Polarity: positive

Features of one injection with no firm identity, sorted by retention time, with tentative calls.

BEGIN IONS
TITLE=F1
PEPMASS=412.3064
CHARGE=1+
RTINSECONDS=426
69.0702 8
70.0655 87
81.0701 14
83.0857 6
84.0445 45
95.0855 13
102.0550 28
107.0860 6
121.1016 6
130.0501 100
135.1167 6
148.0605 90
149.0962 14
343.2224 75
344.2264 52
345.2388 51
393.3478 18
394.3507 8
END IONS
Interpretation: Tentatively the lipid FA 18:1 amide of glutamic acid (C23H41NO5, [M+H]+). (p = 0.51).
Fragment ions: m/z 149.0962 C10H13O+; m/z 148.0605 C5H10NO4+; m/z 135.1167 C10H15+; m/z 130.0501 C5H8NO3+; m/z 121.1016 C9H13+; m/z 107.0860 C8H11+; m/z 102.0550 C4H8NO2+; m/z 95.0855 C7H11+; m/z 84.0445 C4H6NO+; m/z 83.0857 C6H11+; m/z 81.0701 C6H9+; m/z 70.0655 C4H8N+; m/z 69.0702 C5H9+

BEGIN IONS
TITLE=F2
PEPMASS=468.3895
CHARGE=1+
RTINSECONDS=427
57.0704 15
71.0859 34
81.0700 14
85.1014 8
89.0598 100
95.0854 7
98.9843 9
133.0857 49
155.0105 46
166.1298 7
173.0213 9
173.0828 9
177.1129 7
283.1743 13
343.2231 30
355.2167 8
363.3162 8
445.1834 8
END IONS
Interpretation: Likely formula C24H50O7 ([M+NH4]+, ion C24H54NO7+). (p = 0.79).
Ranked candidates for C24H50O7 [M+NH4]+: 0.16 Hexaethylene glycol monododecyl ether, CCCCCCCCCCCCOCCOCCOCCOCCOCCOCCO; 0.06 CCCCCCCC(CCCC)OCCOCCOCCOCCOCCOCCO; 0.05 CCCCCCCCCCC(C)OCCOCCOCCOCCOCCOCCO (in silico); 0.73 something else
Fragment ions: m/z 283.1743 C12H27O7+ (C12H27N lost); m/z 95.0854 C7H11+; m/z 85.1014 C6H13+; m/z 81.0700 C6H9+; m/z 71.0859 C5H11+; m/z 57.0704 C4H9+

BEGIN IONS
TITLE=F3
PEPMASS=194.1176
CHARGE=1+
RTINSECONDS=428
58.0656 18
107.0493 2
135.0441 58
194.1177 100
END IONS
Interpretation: Tentatively (4-carboxyphenyl)methyl-trimethylazanium, C[N+](C)(C)Cc1ccc(C(=O)O)cc1 (C11H16NO2, [M]+). (p = 0.58).
Ranked candidates for C11H16NO2 [M]+: 0.58 (4-carboxyphenyl)methyl-trimethylazanium, C[N+](C)(C)Cc1ccc(C(=O)O)cc1; 0.06 (3-carboxyphenyl)methyl-trimethylazanium, C[N+](C)(C)Cc1cccc(C(=O)O)c1; 0.36 something else
Fragment ions: m/z 194.1177 C11H16NO2+ (precursor); m/z 135.0441 C8H7O2+ (C3H9N lost); m/z 58.0656 C3H8N+ (C8H8O2 lost)

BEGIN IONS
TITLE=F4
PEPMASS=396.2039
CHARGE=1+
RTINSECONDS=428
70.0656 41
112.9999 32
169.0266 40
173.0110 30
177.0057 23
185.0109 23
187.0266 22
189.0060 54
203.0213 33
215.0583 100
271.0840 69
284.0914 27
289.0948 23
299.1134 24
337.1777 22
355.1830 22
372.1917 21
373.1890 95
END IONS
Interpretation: Likely metal adduct ion. (p = 0.60)

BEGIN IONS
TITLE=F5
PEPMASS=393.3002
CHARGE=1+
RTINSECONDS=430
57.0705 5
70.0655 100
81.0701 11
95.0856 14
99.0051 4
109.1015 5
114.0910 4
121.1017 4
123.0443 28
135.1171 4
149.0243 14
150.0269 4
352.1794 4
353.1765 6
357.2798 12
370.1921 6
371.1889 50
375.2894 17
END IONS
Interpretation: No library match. No formula scored well. Neutral losses: H2O to 375.2894, 2 H2O to 357.2798. Small ions: 123.0443 C7H7O2+, 95.0856 C7H11+, 81.0701 C6H9+, 70.0655 C4H8N+, 57.0705 C4H9+. Commonly read as 70.0655 (proline immonium), though other structures fit.

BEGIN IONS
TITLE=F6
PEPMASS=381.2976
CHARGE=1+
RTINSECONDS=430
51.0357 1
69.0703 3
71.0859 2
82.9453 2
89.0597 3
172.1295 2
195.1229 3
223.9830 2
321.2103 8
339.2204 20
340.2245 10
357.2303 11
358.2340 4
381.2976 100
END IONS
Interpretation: Ion formula probably C23H41O4+. This scan alone may not settle the call.

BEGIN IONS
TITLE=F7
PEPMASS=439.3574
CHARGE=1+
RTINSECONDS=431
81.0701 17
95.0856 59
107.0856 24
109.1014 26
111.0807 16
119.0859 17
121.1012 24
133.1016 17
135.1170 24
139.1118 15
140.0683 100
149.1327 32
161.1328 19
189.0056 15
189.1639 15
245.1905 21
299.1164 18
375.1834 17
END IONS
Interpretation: Composition C30H47O2+; not identified further. (p = 0.99).
Fragment ions: m/z 245.1905 C17H25O+ (C13H22O lost); m/z 189.1639 C14H21+; m/z 161.1328 C12H17+; m/z 149.1327 C11H17+; m/z 139.1118 C9H15O+; m/z 135.1170 C10H15+; m/z 133.1016 C10H13+; m/z 121.1012 C9H13+; m/z 119.0859 C9H11+; m/z 111.0807 C7H11O+; m/z 109.1014 C8H13+; m/z 107.0856 C8H11+; m/z 95.0856 C7H11+; m/z 81.0701 C6H9+

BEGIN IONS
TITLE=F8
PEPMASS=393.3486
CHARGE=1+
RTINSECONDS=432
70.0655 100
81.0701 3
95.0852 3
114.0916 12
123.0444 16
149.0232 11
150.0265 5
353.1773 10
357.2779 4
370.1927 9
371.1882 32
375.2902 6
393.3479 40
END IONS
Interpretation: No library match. No formula scored well. Small ions: 123.0444 C7H7O2+, 114.0916 C6H12NO+, 70.0655 C4H8N+. Commonly read as 70.0655 (proline immonium), though other structures fit.

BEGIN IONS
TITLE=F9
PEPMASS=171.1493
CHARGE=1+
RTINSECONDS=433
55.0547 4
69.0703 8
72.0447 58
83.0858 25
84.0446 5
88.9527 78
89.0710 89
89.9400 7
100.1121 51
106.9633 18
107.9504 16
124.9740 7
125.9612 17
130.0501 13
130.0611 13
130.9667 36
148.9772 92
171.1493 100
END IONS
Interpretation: Likely formula C9H18N2O ([M+H]+, ion C9H19N2O+).

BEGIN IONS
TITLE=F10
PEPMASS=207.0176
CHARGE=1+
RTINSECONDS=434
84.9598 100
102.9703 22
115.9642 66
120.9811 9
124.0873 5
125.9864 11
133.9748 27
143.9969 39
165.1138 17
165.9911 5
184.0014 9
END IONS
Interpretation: Likely inorganic or metal-containing ion. (p = 0.80)

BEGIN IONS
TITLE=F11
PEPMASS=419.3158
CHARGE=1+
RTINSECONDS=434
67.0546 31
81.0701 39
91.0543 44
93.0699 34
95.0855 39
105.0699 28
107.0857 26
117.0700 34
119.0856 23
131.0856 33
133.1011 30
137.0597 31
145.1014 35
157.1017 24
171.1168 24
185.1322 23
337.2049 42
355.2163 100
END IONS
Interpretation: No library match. No formula scored well. Small ions: 171.1168 C13H15+, 157.1017 C12H13+, 145.1014 C11H13+, 133.1011 C10H13+, 131.0856 C10H11+, 119.0856 C9H11+, 117.0700 C9H9+, 107.0857 C8H11+, 105.0699 C8H9+, 95.0855 C7H11+, 93.0699 C7H9+, 91.0543 C7H7+, 81.0701 C6H9+, 67.0546 C5H7+. Commonly read as 91.0543 (benzyl or tropylium), though other structures fit.

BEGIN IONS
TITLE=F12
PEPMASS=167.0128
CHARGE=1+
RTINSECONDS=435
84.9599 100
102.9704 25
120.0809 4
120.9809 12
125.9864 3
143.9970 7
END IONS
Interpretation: Likely inorganic or metal-containing ion. (p = 0.80)

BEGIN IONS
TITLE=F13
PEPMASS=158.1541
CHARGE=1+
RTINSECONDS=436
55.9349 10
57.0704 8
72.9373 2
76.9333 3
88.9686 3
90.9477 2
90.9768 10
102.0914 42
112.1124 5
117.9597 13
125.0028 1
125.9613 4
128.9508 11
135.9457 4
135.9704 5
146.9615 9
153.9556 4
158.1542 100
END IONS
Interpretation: Likely formula C9H19NO ([M+H]+, ion C9H20NO+).

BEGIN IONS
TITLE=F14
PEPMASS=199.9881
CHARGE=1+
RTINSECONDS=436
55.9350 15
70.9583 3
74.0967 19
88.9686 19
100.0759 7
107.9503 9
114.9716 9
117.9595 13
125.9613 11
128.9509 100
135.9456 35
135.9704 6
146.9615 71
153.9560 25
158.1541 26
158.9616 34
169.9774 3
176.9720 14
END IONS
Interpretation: Likely inorganic or metal-containing ion. (p = 0.80)

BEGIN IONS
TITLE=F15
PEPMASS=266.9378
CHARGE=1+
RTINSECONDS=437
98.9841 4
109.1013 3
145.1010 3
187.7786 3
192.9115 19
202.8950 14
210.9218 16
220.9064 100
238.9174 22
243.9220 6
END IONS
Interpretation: Likely inorganic or metal-containing ion. (p = 0.80)
